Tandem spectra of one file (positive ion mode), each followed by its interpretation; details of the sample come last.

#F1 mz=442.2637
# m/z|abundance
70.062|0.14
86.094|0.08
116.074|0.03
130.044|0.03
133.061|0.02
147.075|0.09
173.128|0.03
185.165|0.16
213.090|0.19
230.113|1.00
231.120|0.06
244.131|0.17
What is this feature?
C20H36N5O6+; most likely C20H35N5O6 as [M+H]+. No structure assigned. Elutes at 115 s.
Ranked candidates for C20H35N5O6 [M+H]+: CCC(C)C(N)C(=O)NC(C(=O)N1CCCC1C(=O)NC(CC(N)=O)C(=O)O)C(C)C (in silico): 10% | CC(C)CC(N)C(=O)NC(C(=O)N1CCCC1C(=O)NC(CC(N)=O)C(=O)O)C(C)C (in silico): 5% | something else: 85%
Assigned peaks: 185.165 = C10H21N2O+ | 213.090 = C14H13O2+ | 230.113 = C9H16N3O4+ | 244.131 = C10H18N3O4+ (loss of C10H18N2O2)

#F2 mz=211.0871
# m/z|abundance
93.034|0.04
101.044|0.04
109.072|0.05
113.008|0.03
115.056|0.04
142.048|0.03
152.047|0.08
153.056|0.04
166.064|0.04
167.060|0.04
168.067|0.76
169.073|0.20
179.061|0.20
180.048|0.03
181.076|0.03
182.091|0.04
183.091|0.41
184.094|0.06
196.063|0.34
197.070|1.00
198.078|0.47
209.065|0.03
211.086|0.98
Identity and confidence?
[M+H]+ of C13H10N2O; best candidate, uncertain: Pyocyanin, C[n+]1c2ccccc2nc2c([O-])cccc21. Class: Diazanaphthalenes. Elutes at 115 s.
Ranked candidates: Pyocyanin, C[n+]1c2ccccc2nc2c([O-])cccc21 as [M+H]+: 52% | C[n+]1c2ccccc2nc2cc(O)ccc21 as [M]+: 5% | something else: 43%
Assigned peaks: 93.034 = C6H5O+ (loss of C7H6N2) | 166.064 = C12H8N+ (loss of CH3NO) | 179.061 = C12H7N2+ (loss of CH4O) | 183.091 = C12H11N2+ (loss of CO) | 197.070 = C12H9N2O+ (loss of CH2) | 211.086 = precursor

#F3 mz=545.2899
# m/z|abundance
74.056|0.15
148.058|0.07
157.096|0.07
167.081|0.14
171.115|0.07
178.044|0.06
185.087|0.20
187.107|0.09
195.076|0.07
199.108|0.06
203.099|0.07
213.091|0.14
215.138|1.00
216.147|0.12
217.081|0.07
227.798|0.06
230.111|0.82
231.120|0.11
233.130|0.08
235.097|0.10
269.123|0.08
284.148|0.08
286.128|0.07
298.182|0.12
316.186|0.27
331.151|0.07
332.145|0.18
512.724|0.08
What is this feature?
Tentative composition C23H41N6O9+. This scan alone may not settle the call. Elutes at 117 s.
Ranked candidates for C23H40N6O9 [M+H]+: CC(C)C(NC(=O)C1CCCN1C(=O)C(NC(=O)C(CCC(N)=O)NC(=O)C(N)C(C)O)C(C)O)C(=O)O (in silico): 10% | something else: 90%
Assigned peaks: 167.081 = C8H11N2O2+ | 187.107 = C8H15N2O3+ | 195.076 = C9H11N2O3+ | 199.108 = C9H15N2O3+ | 215.138 = C10H19N2O3+ | 298.182 = C19H24NO2+ | 331.151 = C14H23N2O7+ | 332.145 = C13H22N3O7+

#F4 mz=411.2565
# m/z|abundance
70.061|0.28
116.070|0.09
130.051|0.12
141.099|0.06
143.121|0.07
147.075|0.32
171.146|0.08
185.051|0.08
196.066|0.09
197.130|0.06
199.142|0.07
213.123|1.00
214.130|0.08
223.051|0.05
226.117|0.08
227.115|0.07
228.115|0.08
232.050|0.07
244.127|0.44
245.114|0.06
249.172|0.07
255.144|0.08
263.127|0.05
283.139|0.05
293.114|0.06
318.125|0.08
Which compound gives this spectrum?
C20H35N4O5+; most likely C20H34N4O5 as [M+H]+. No structure assigned. Elutes at 120 s.
Ranked candidates for C20H34N4O5 [M+H]+: CC(C)C(N)C(=O)NC(C(=O)N1CCCC1C(=O)N1CCCC1C(=O)O)C(C)C: 15% | something else: 85%
Assigned peaks: 116.070 = C5H10NO2+ | 130.051 = C5H8NO3+ | 147.075 = C5H11N2O3+ | 197.130 = C10H17N2O2+ | 213.123 = C10H17N2O3+ (loss of C10H18N2O2) | 223.051 = C13H7N2O2+ (loss of C7H28N2O3) | 226.117 = C10H16N3O3+ (loss of C10H19NO2) | 227.115 = C9H15N4O3+ (loss of C11H20O2) | 244.127 = C10H18N3O4+ (loss of C10H17NO) | 245.114 = C10H17N2O5+ (loss of C10H18N2) | 255.144 = C11H19N4O3+ (loss of C9H16O2) | 263.127 = C15H19O4+ (loss of C5H16N4O) | 283.139 = C12H19N4O4+ (loss of C8H16O)

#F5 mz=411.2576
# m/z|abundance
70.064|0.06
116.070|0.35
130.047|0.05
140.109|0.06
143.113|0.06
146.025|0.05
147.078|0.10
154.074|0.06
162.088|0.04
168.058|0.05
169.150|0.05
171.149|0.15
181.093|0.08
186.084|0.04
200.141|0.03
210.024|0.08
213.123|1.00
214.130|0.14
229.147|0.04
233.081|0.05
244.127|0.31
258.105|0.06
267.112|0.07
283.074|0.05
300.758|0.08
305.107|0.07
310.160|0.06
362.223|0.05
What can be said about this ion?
C20H35N4O5+; most likely C20H34N4O5 as [M+H]+. No structure assigned. Elutes at 121 s.
Ranked candidates for C20H34N4O5 [M+H]+: CC(C)C(N)C(=O)NC(C(=O)N1CCCC1C(=O)N1CCCC1C(=O)O)C(C)C: 15% | something else: 85%
Assigned peaks: 70.064 = C4H8N+ | 116.070 = C5H10NO2+ | 147.078 = C5H11N2O3+ | 162.088 = C5H12N3O3+ | 171.149 = C9H19N2O+ | 181.093 = C4H13N4O4+ | 213.123 = C10H17N2O3+ (loss of C10H18N2O2) | 244.127 = C10H18N3O4+ (loss of C10H17NO)

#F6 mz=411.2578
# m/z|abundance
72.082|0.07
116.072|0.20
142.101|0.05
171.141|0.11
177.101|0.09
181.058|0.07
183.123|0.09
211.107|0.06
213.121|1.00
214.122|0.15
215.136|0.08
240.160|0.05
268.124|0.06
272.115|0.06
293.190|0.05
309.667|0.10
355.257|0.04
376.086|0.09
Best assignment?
Tentatively CC(C)C(N)C(=O)NC(C(=O)N1CCCC1C(=O)N1CCCC1C(=O)O)C(C)C or a related isomer (C20H34N4O5, [M+H]+). This scan alone may not settle the call. Elutes at 130 s.
Ranked candidates for C20H34N4O5 [M+H]+: CC(C)C(N)C(=O)NC(C(=O)N1CCCC1C(=O)N1CCCC1C(=O)O)C(C)C: 53% | something else: 47%
Assigned peaks: 72.082 = C4H10N+ | 116.072 = C5H10NO2+ | 177.101 = C10H13N2O+ | 183.123 = C8H15N4O+ | 211.107 = C10H15N2O3+ | 240.160 = C13H22NO3+ (loss of C7H13N3O2) | 355.257 = C19H35N2O4+ (loss of CN2O)

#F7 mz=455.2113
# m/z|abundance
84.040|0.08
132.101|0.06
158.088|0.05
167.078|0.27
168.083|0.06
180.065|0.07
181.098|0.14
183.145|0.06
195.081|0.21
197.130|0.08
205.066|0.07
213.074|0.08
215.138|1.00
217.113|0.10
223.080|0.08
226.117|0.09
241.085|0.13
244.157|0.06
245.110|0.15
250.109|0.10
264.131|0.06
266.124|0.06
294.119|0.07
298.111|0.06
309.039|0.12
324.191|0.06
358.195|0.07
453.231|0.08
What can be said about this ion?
C20H31N4O8+; most likely C20H30N4O8 as [M+H]+. No structure assigned. Class: Polypeptides. This scan alone may not settle the call. Elutes at 130 s.
Ranked candidates for C20H30N4O8 [M+H]+: CC(C)C(NC(=O)C1CCCN1C(=O)C(CCC(=O)O)NC(=O)C1CCC(=O)N1)C(=O)O (in silico): 20% | something else: 80%
Assigned peaks: 132.101 = C6H14NO2+ | 180.065 = C9H10NO3+ | 181.098 = C9H13N2O2+ | 195.081 = C14H11O+ | 197.130 = C10H17N2O2+ | 205.066 = C15H9O+ | 215.138 = C10H19N2O3+ | 226.117 = C10H16N3O3+ | 241.085 = C15H13O3+ | 250.109 = C13H16NO4+ | 266.124 = C10H20NO7+ (loss of C10H11N3O) | 294.119 = C11H20NO8+ (loss of C9H11N3) | 324.191 = C16H26N3O4+ (loss of C4H5NO4) | 358.195 = C16H28N3O6+ (loss of C4H3NO2)

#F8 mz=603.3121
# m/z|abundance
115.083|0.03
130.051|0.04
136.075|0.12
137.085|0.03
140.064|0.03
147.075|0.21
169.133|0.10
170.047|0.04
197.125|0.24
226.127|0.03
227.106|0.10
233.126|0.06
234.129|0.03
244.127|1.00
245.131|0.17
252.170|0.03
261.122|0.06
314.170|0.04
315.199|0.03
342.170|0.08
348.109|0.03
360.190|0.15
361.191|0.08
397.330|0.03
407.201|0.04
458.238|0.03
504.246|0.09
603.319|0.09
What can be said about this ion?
Tentatively CC(C)C(N)C(=O)N1CCCC1C(=O)NC(Cc1ccc(O)cc1)C(=O)N1CCCC1C(=O)NC(CCC(N)=O)C(=O)O or a related isomer (C29H42N6O8, [M+H]+). Class: Polypeptides. This scan alone may not settle the call. Elutes at 136 s.
Ranked candidates for C29H42N6O8 [M+H]+: CC(C)C(N)C(=O)N1CCCC1C(=O)NC(Cc1ccc(O)cc1)C(=O)N1CCCC1C(=O)NC(CCC(N)=O)C(=O)O: 69% | something else: 31%
Assigned peaks: 130.051 = C5H8NO3+ | 136.075 = C8H10NO+ | 169.133 = C9H17N2O+ | 197.125 = C5H17N4O4+ | 342.170 = C20H24NO4+ | 504.246 = C24H34N5O7+ (loss of C5H9NO) | 603.319 = precursor

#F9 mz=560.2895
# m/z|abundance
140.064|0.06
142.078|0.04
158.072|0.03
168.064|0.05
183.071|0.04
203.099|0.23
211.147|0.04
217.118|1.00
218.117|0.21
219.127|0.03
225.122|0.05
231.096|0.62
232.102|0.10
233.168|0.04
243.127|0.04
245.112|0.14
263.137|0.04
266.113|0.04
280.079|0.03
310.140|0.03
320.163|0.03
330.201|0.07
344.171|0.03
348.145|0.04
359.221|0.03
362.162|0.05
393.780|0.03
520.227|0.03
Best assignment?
C24H42N5O10+; most likely C24H41N5O10 as [M+H]+. No structure assigned. Elutes at 136 s.
Ranked candidates for C24H41N5O10 [M+H]+: CCC(C)C(NC(=O)C(CCC(=O)O)NC(=O)C(N)C(C)O)C(=O)N1CCCC1C(=O)NC(C(=O)O)C(C)O (in silico): 10% | CC(C)CC(NC(=O)C(CCC(=O)O)NC(=O)C(N)C(C)O)C(=O)N1CCCC1C(=O)NC(C(=O)O)C(C)O (in silico): 5% | something else: 85%
Assigned peaks: 168.064 = C8H10NO3+ | 217.118 = C9H17N2O4+ | 218.117 = C13H16NO2+ | 232.102 = C7H14N5O4+ | 243.127 = C13H15N4O+ | 245.112 = C10H17N2O5+

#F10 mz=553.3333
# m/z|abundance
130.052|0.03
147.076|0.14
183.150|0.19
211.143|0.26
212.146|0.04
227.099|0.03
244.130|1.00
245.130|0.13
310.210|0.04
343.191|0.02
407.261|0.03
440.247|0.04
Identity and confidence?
Tentatively CC(C)CC(N)C(=O)N1CCCC1C(=O)NC(C(=O)N1CCCC1C(=O)NC(CCC(N)=O)C(=O)O)C(C)C or a related isomer (C26H44N6O7, [M+H]+). Elutes at 140 s.
Ranked candidates for C26H44N6O7 [M+H]+: CC(C)CC(N)C(=O)N1CCCC1C(=O)NC(C(=O)N1CCCC1C(=O)NC(CCC(N)=O)C(=O)O)C(C)C: 54% | CCC(C)C(N)C(=O)N1CCCC1C(=O)NC(C(=O)N1CCCC1C(=O)NC(CCC(N)=O)C(=O)O)C(C)C (in silico): 7% | something else: 39%
Assigned peaks: 147.076 = C5H11N2O3+ | 183.150 = C10H19N2O+ | 211.143 = C11H19N2O2+ | 440.247 = C20H34N5O6+ (loss of C6H11NO)

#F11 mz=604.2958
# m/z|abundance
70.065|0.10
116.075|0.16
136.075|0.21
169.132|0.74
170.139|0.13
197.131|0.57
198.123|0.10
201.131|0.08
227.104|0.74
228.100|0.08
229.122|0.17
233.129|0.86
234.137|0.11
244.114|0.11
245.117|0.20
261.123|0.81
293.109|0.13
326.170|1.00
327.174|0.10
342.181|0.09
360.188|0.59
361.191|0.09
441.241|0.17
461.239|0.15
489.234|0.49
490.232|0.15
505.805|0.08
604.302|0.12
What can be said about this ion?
[M+H]+ of C29H41N5O9; probably beta-casochemotide-1, CC(C)C(NC(=O)C1CCCN1C(=O)C(N)Cc1ccc(O)cc1)C(=O)NC(CCC(=O)O)C(=O)N1CCCC1C(=O)O or a near isomer. Class: Polypeptides. Elutes at 142 s.
Ranked candidates for C29H41N5O9 [M+H]+: beta-casochemotide-1, CC(C)C(NC(=O)C1CCCN1C(=O)C(N)Cc1ccc(O)cc1)C(=O)NC(CCC(=O)O)C(=O)N1CCCC1C(=O)O: 72% | something else: 28%
Assigned peaks: 70.065 = C4H8N+ | 136.075 = C8H10NO+ | 170.139 = C7H16N5+ | 198.123 = C9H16N3O2+ | 227.104 = C10H15N2O4+ | 229.122 = C15H17O2+ | 233.129 = C13H17N2O2+ | 234.137 = C11H16N5O+ | 245.117 = C15H17O3+ | 261.123 = C14H17N2O3+ | 441.241 = C25H33N2O5+ (loss of C4H9N3O4) | 489.234 = C24H33N4O7+ (loss of C5H9NO2) | 604.302 = precursor

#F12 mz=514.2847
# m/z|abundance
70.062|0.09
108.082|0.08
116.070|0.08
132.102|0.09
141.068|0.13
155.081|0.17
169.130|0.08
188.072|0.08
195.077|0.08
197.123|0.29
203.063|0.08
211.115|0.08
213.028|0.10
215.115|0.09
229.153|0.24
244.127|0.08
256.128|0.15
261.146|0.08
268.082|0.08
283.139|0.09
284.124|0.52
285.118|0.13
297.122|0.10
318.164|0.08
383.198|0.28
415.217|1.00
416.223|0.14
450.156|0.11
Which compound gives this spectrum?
C23H40N5O8+; most likely C23H39N5O8 as [M+H]+. No structure assigned. This scan alone may not settle the call. Elutes at 142 s.
Assigned peaks: 108.082 = C7H10N+ | 116.070 = C5H10NO2+ | 132.102 = C6H14NO2+ | 141.068 = C6H9N2O2+ | 155.081 = C7H11N2O2+ | 188.072 = C11H10NO2+ | 195.077 = C9H11N2O3+ | 197.123 = C5H17N4O4+ | 215.115 = C8H15N4O3+ | 229.153 = C11H21N2O3+ | 256.128 = C11H18N3O4+ | 284.124 = C12H18N3O5+ | 285.118 = C11H17N4O5+ | 297.122 = C12H17N4O5+ | 383.198 = C22H27N2O4+ (loss of CH13N3O4) | 415.217 = C18H31N4O7+ (loss of C5H9NO) | 416.223 = C20H34NO8+ (loss of C3H6N4)

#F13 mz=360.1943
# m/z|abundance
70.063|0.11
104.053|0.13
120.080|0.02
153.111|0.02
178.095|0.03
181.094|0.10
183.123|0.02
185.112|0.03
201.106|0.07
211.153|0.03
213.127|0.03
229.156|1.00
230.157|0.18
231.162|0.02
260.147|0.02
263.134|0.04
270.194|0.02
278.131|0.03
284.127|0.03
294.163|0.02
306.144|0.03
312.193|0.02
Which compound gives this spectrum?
C16H30N3O4S+; most likely C16H29N3O4S as [M+H]+. No structure assigned. Elutes at 144 s.
Ranked candidates for C16H29N3O4S [M+H]+: Met-Pro-Ile, CCC(C)C(NC(=O)C1CCCN1C(=O)C(N)CCSC)C(=O)O: 26% | Met-Pro-Leu, CSCCC(N)C(=O)N1CCCC1C(=O)NC(CC(C)C)C(=O)O: 21% | something else: 53%
Assigned peaks: 70.063 = C4H8N+ | 104.053 = C4H10NS+ | 201.106 = C9H17N2OS+ (loss of C7H13NO3) | 229.156 = C11H21N2O3+ (loss of C5H9NOS)

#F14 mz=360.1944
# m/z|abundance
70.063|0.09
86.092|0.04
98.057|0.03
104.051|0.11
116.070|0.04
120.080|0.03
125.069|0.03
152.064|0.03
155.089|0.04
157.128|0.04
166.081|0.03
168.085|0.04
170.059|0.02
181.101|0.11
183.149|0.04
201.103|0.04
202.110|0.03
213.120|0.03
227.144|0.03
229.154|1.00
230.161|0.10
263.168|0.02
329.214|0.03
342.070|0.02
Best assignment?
Tentative composition C16H30N3O4S+. This scan alone may not settle the call. Elutes at 146 s.
Ranked candidates for C16H29N3O4S [M+H]+: Met-Pro-Ile, CCC(C)C(NC(=O)C1CCCN1C(=O)C(N)CCSC)C(=O)O: 21% | Met-Pro-Leu, CSCCC(N)C(=O)N1CCCC1C(=O)NC(CC(C)C)C(=O)O: 6% | CSCCC(N)C(=O)N1CCC(C(=O)NC(C(=O)O)C(C)C)CC1: 3% | something else: 70%
Assigned peaks: 104.051 = C7H6N+ | 183.149 = C10H19N2O+ (loss of C6H11NO3S) | 201.103 = C9H17N2OS+ (loss of C7H13NO3) | 229.154 = C11H21N2O3+ (loss of C5H9NOS)

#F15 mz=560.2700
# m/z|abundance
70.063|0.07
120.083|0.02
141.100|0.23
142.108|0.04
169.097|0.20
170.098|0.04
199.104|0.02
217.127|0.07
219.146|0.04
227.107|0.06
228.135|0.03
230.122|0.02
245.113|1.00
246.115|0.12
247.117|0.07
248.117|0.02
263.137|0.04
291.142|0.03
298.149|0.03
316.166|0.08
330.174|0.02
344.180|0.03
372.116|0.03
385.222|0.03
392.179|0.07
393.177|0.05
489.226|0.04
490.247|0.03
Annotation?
[M+H]+ of C27H37N5O8; probably CC(N)C(=O)N1CCCC1C(=O)NC(Cc1ccccc1)C(=O)N1CCCC1C(=O)NC(CCC(=O)O)C(=O)O or a near isomer. Elutes at 146 s.
Ranked candidates for C27H37N5O8 [M+H]+: CC(N)C(=O)N1CCCC1C(=O)NC(Cc1ccccc1)C(=O)N1CCCC1C(=O)NC(CCC(=O)O)C(=O)O: 75% | something else: 25%
Assigned peaks: 142.108 = C5H12N5+ | 169.097 = C8H13N2O2+ | 217.127 = C8H17N4O3+ | 227.107 = C15H15O2+ | 245.113 = C10H17N2O5+

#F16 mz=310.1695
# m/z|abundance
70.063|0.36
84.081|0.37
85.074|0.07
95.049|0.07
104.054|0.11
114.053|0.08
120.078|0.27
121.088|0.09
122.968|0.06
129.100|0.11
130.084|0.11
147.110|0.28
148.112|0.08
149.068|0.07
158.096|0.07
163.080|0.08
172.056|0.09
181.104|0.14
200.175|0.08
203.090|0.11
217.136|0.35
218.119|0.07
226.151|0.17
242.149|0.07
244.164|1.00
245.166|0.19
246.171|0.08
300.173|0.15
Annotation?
Tentative composition C19H21FN3+. This scan alone may not settle the call. Some main peaks are unassigned, so the spectrum may be mixed. Elutes at 148 s.

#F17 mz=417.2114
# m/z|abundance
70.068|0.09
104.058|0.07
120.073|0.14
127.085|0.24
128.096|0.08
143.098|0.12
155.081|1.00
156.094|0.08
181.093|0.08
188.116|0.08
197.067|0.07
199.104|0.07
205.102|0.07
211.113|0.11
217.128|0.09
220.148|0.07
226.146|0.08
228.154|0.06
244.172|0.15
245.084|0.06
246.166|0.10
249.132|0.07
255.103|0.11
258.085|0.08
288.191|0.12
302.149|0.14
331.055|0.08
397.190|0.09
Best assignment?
C21H29N4O5+; most likely C21H28N4O5 as [M+H]+. No structure assigned. This scan alone may not settle the call. Elutes at 150 s.
Ranked candidates for C21H28N4O5 [M+H]+: NCC(=O)N1CCCC1C(=O)NC(Cc1ccccc1)C(=O)N1CCCC1C(=O)O (in silico): 12% | something else: 88%
Assigned peaks: 127.085 = C6H11N2O+ | 155.081 = C7H11N2O2+ | 181.093 = C4H13N4O4+ | 197.067 = C7H9N4O3+ | 199.104 = C4H15N4O5+ | 205.102 = C16H13+ | 211.113 = C15H15O+ | 217.128 = C8H17N4O3+ | 244.172 = C16H22NO+ (loss of C5H7N3O4) | 255.103 = C16H15O3+ (loss of C5H14N4O2) | 258.085 = C13H12N3O3+ (loss of C8H17NO2) | 302.149 = C16H20N3O3+ (loss of C5H9NO2)

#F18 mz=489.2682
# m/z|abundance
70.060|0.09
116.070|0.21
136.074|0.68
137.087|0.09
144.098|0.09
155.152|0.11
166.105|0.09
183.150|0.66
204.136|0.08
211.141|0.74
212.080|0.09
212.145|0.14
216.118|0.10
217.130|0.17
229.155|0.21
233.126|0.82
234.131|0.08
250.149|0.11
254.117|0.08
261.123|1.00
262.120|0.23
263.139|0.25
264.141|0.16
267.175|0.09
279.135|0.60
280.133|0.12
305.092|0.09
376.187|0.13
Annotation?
Tentatively CC(C)CC(N)C(=O)N1CCCC1C(=O)NC(Cc1ccc(O)cc1)C(=O)N1CCCC1C(=O)O or a related isomer (C25H36N4O6, [M+H]+). Elutes at 152 s.
Ranked candidates for C25H36N4O6 [M+H]+: CC(C)CC(N)C(=O)N1CCCC1C(=O)NC(Cc1ccc(O)cc1)C(=O)N1CCCC1C(=O)O: 34% | CCC(C)C(N)C(=O)N1CCCC1C(=O)NC(Cc1ccc(O)cc1)C(=O)N1CCCC1C(=O)O (in silico): 6% | something else: 60%
Assigned peaks: 116.070 = C5H10NO2+ | 155.152 = C9H19N2+ | 183.150 = C10H19N2O+ | 211.141 = C6H19N4O4+ | 212.080 = C12H10N3O+ | 217.130 = C8H17N4O3+ | 229.155 = C11H21N2O3+ | 254.117 = C16H16NO2+ | 261.123 = C14H17N2O3+ | 263.139 = C14H19N2O3+ | 267.175 = C19H23O+ | 280.133 = C18H18NO2+

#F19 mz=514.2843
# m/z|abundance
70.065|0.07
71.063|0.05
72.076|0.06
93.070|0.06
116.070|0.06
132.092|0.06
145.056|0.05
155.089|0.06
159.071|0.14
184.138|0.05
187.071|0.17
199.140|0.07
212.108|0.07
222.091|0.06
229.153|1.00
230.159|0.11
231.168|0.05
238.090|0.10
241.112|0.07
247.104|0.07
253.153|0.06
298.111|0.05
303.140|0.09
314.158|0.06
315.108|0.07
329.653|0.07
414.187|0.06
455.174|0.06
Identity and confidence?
C23H40N5O8+; most likely C23H39N5O8 as [M+H]+. No structure assigned. This scan alone may not settle the call. Elutes at 153 s.
Assigned peaks: 70.065 = C4H8N+ | 93.070 = C7H9+ | 116.070 = C5H10NO2+ | 187.071 = C7H11N2O4+ | 212.108 = C14H14NO+ | 222.091 = C15H12NO+ | 229.153 = C11H21N2O3+ | 231.168 = C11H23N2O3+ | 238.090 = C8H16NO7+ | 241.112 = C6H17N4O6+ | 247.104 = C8H15N4O5+ | 315.108 = C14H19O8+ (loss of C9H21N5) | 414.187 = C18H28N3O8+ (loss of C5H12N2)

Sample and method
Species: Pseudomonas aeruginosa
Mass spectrometer: microTOF LC
Genotype: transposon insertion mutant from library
Extract: ethyl acetate/methanol
Strain: PA14
Data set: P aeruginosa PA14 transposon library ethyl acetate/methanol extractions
Keywords: proteomics
Accession: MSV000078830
